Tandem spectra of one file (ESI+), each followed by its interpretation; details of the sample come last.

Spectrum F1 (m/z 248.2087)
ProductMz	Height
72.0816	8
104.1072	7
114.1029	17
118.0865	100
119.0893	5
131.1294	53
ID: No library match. No confident formula. By mass alone: 131.1294 C5H15N4+, 114.1029 C5H12N3+. RT = 14 s

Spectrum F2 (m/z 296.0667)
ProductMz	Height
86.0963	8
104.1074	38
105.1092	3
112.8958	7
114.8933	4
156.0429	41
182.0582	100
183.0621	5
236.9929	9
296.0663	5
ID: Tentative composition C8H20KNO6P+. Another ion of the same compound would help confirm this. (p = 0.60). RT = 14 s.
Peak formulas, by exact mass: 296.0663 C8H20KNO6P+ (precursor); 236.9929 C5H11KO6P+ (C3H9N lost); 104.1074 C5H14NO+; 86.0963 C5H12N+

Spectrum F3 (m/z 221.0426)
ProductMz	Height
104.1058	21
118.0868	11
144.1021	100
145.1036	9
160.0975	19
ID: Tentative composition C6H14KO6+. Another ion of the same compound would help confirm this. Much of the strong signal is not assigned to this ion. RT = 16 s

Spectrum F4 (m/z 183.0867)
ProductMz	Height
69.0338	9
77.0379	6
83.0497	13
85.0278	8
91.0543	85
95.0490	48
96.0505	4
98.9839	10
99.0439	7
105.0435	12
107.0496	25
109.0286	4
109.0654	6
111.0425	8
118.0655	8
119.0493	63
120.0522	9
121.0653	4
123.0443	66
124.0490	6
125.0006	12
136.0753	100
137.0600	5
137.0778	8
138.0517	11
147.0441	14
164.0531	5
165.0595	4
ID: The ion is C6H15O6+. Much of the strong signal is not assigned to this ion. RT = 19 s

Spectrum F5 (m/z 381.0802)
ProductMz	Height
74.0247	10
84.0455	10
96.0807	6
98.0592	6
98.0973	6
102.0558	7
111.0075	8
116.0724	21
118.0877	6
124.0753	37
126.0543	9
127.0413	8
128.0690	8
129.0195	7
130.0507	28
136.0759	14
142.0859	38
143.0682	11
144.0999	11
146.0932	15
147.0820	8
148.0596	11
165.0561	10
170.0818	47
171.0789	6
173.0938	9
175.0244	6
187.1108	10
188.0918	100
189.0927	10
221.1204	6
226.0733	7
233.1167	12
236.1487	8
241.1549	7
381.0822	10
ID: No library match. No confident formula. By mass alone: 142.0859 C7H12NO2+, 136.0759 C8H10NO+, 124.0753 C7H10NO+, 111.0075 C5H3O3+, 96.0807 C6H10N+. RT = 19 s

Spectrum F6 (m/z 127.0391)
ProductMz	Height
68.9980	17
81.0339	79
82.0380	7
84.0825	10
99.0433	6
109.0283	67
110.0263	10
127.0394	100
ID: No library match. No confident formula. Losses from the precursor: H2O to 109.0283, CH2O2 to 81.0339. By mass alone: 109.0283 C6H5O2+, 81.0339 C5H5O+. RT = 24 s

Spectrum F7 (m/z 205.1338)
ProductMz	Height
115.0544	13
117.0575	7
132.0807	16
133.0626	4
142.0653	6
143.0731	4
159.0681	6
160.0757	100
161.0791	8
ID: [M+H]+ of C12H16N2O; a weak lead is Bufotenine, CN(C)CCc1c[nH]c2ccc(O)cc12 or something close to it. (p = 0.64). RT = 28 s.
Peak formulas, by exact mass: 160.0757 C10H10NO+ (C2H7N lost); 142.0653 C10H8N+ (C2H9NO lost); 132.0807 C9H10N+ (C3H7NO lost); 115.0544 C9H7+ (C3H10N2O lost)
Chance of each structure for C12H16N2O [M+H]+: 0.18 Psilocin, CN(C)CCc1c[nH]c2cccc(O)c12; 0.08 Bufotenine, CN(C)CCc1c[nH]c2ccc(O)cc12; 0.74 other

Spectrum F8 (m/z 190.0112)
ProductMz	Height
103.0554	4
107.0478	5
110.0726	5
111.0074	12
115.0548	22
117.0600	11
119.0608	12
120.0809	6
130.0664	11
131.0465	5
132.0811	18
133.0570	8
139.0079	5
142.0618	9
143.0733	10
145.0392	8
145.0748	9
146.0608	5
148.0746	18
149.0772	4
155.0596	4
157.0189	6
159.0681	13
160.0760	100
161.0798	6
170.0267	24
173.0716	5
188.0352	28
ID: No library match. No confident formula. By mass alone: 111.0074 C5H3O3+. RT = 30 s

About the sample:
Source given for the study: food metagenome
MS platform: maXis
Run details: material: mold of outer skin of polluted orange; method: dilution 1x; extract: ethanol
Dataset: GFOP - Food - Plate16 fruit/veg
